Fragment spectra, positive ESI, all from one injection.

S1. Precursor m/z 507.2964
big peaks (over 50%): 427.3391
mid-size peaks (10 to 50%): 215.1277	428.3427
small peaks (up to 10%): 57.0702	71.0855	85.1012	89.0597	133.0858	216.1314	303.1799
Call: Tentatively CCCCCCCCCCCCCCCOCCOCCOCCOCCOS(=O)(=O)O or a related isomer (C23H48O8S, [M+Na]+). Likely class: Organic sulfuric acids and derivatives. (p = 0.62). RT = 8.2 min.
Chance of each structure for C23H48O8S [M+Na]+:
  0.62 CCCCCCCCCCCCCCCOCCOCCOCCOCCOS(=O)(=O)O
  0.38 other
Fragment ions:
  m/z 57.0702 C4H9+
  m/z 71.0855 C5H11+
  m/z 89.0597 C4H9O2+
  m/z 215.1277 C11H19O4+
  m/z 427.3391 C23H48NaO5+ (loss of SO3)

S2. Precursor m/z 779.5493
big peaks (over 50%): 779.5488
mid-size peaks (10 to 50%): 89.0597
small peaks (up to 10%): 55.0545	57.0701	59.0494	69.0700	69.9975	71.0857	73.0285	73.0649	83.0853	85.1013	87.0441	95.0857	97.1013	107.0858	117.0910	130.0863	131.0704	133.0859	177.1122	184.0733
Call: Tentatively CCCCCCCCCCCCCOCCCCOCCOCCOCCOCCOCCOCCOCCOCCOCCOCCOCCO or a related isomer (C39H80O13, [M+Na]+). Likely class: Organooxygen compounds. This ion alone may not settle the call. (p = 0.52). RT = 8.3 min.
Fragment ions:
  m/z 55.0545 C4H7+
  m/z 57.0701 C4H9+
  m/z 59.0494 C3H7O+
  m/z 69.0700 C5H9+
  m/z 71.0857 C5H11+
  m/z 73.0285 C3H5O2+
  m/z 73.0649 C4H9O+
  m/z 83.0853 C6H11+
  m/z 85.1013 C6H13+
  m/z 87.0441 C4H7O2+
  m/z 89.0597 C4H9O2+
  m/z 95.0857 C7H11+
  m/z 97.1013 C7H13+
  m/z 107.0858 C8H11+
  m/z 117.0910 C6H13O2+
  m/z 131.0704 C6H11O3+
  m/z 133.0859 C6H13O3+
  m/z 177.1122 C8H17O4+
  m/z 184.0733 C9H12O4+•
  m/z 779.5488 C39H80NaO13+ precursor

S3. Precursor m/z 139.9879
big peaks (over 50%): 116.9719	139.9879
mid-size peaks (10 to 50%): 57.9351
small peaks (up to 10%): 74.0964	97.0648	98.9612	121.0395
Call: Reads as inorganic or metal-containing ion. A better scan would help confirm this. (p = 0.78). RT = 8.3 min

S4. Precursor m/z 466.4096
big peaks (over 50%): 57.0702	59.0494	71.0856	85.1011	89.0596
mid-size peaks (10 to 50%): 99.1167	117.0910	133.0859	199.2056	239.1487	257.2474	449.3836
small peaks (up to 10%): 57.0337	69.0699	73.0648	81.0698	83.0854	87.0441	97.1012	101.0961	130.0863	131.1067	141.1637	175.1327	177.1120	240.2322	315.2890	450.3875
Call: Tentatively CCCCCCCCCCCCCCCOCCOCCOCCOCCOCCO or a related isomer (C25H52O6, [M+NH4]+). Likely class: Organooxygen compounds. (p = 0.51). RT = 8.3 min.
Chance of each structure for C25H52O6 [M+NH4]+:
  0.13 CCCCCCCCCCCCCCCOCCOCCOCCOCCOCCO
  0.05 CCCCCCCCCCCCCOCC(C)OCC(C)OCCOCCOCCO
  0.82 other
Fragment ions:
  m/z 57.0337 C3H5O+
  m/z 57.0702 C4H9+
  m/z 59.0494 C3H7O+
  m/z 69.0699 C5H9+
  m/z 71.0856 C5H11+
  m/z 73.0648 C4H9O+
  m/z 81.0698 C6H9+
  m/z 83.0854 C6H11+
  m/z 85.1011 C6H13+
  m/z 87.0441 C4H7O2+
  m/z 97.1012 C7H13+
  m/z 99.1167 C7H15+
  m/z 101.0961 C6H13O+
  m/z 117.0910 C6H13O2+
  m/z 131.1067 C7H15O2+
  m/z 141.1637 C10H21+
  m/z 175.1327 C9H19O3+
  m/z 199.2056 C13H27O+
  m/z 239.1487 C10H23O6+
  m/z 240.2322 C15H30NO+
  m/z 449.3836 C25H53O6+ (loss of NH3)

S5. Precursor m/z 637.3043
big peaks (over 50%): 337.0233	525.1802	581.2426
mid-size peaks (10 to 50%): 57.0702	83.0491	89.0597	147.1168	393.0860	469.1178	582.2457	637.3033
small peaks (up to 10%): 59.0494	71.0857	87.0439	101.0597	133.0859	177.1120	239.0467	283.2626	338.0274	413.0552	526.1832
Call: Best ion formula, uncertain: C33H51O8P2+. (p = 0.58). RT = 8.3 min.
Chance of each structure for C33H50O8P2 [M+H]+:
  0.47 CC(C)(C)c1ccc(OP2(=O)OCC3(CO2)COP(=O)(Oc2ccc(C(C)(C)C)cc2C(C)(C)C)OC3)c(C(C)(C)C)c1
  0.53 other
Fragment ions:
  m/z 57.0702 C4H9+
  m/z 71.0857 C5H11+
  m/z 83.0491 C5H7O+
  m/z 147.1168 C11H15+
  m/z 239.0467 C11H12O4P+
  m/z 337.0233 C11H15O8P2+
  m/z 393.0860 C15H23O8P2+
  m/z 469.1178 C21H27O8P2+
  m/z 525.1802 C25H35O8P2+
  m/z 581.2426 C29H43O8P2+ (loss of C4H8)
  m/z 637.3033 C33H51O8P2+ precursor

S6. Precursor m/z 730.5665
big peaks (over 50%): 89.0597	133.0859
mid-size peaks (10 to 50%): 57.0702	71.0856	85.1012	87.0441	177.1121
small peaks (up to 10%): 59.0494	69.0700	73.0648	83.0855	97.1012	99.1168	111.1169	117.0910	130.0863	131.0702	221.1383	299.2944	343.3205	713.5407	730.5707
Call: Best ion formula, uncertain: C37H80NO12+. (p = 0.58). RT = 8.3 min.
Chance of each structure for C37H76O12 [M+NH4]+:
  0.50 CCCCCCCCCCCCCCCOCCOCCOCCOCCOCCOCCOCCOCCOCCOCCOCCO
  0.50 other
Fragment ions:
  m/z 57.0702 C4H9+
  m/z 71.0856 C5H11+
  m/z 73.0648 C4H9O+
  m/z 83.0855 C6H11+
  m/z 85.1012 C6H13+
  m/z 87.0441 C4H7O2+
  m/z 89.0597 C4H9O2+
  m/z 97.1012 C7H13+
  m/z 117.0910 C6H13O2+
  m/z 133.0859 C6H13O3+
  m/z 177.1121 C8H17O4+
  m/z 221.1383 C10H21O5+
  m/z 299.2944 C19H39O2+
  m/z 713.5407 C37H77O12+ (loss of NH3)
  m/z 730.5707 C37H80NO12+ precursor

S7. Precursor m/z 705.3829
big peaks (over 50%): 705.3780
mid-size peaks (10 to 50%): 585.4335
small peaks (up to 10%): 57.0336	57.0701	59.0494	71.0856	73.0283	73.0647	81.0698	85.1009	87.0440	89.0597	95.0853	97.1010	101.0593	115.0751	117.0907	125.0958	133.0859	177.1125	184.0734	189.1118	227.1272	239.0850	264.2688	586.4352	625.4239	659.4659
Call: Small ions: 133.0859 C6H13O3+, 125.0958 C8H13O+, 117.0907 C6H13O2+, 115.0751 C6H11O2+, 101.0593 C5H9O2+, 97.1010 C7H13+, 95.0853 C7H11+, 89.0597 C4H9O2+, 87.0440 C4H7O2+, 85.1009 C6H13+, 81.0698 C6H9+, 73.0647 C4H9O+, 73.0283 C3H5O2+, 71.0856 C5H11+, 59.0494 C3H7O+, 57.0701 C4H9+, 57.0336 C3H5O+. Commonly read as 133.0859 (polyethylene glycol unit), 89.0597 (polyethylene glycol unit), though other structures fit. RT = 8.2 min

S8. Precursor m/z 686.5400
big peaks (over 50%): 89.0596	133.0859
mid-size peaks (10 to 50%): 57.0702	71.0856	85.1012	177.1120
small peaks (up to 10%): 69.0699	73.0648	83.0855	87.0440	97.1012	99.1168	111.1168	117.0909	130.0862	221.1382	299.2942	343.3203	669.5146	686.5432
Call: Tentatively CCCCCCCCCCCCCCCOCCOCCOCCOCCOCCOCCOCCOCCOCCOCCO or a related isomer (C35H72O11, [M+NH4]+). Likely class: Organooxygen compounds. (p = 0.52). RT = 8.3 min.
Chance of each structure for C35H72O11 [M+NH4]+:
  0.40 CCCCCCCCCCCCCCCOCCOCCOCCOCCOCCOCCOCCOCCOCCOCCO
  0.60 other
Fragment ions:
  m/z 57.0702 C4H9+
  m/z 71.0856 C5H11+
  m/z 73.0648 C4H9O+
  m/z 83.0855 C6H11+
  m/z 85.1012 C6H13+
  m/z 87.0440 C4H7O2+
  m/z 89.0596 C4H9O2+
  m/z 97.1012 C7H13+
  m/z 117.0909 C6H13O2+
  m/z 133.0859 C6H13O3+
  m/z 177.1120 C8H17O4+
  m/z 221.1382 C10H21O5+
  m/z 299.2942 C19H39O2+
  m/z 669.5146 C35H73O11+ (loss of NH3)
  m/z 686.5432 C35H76NO11+ precursor

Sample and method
Acquired on: Q Exactive
Sample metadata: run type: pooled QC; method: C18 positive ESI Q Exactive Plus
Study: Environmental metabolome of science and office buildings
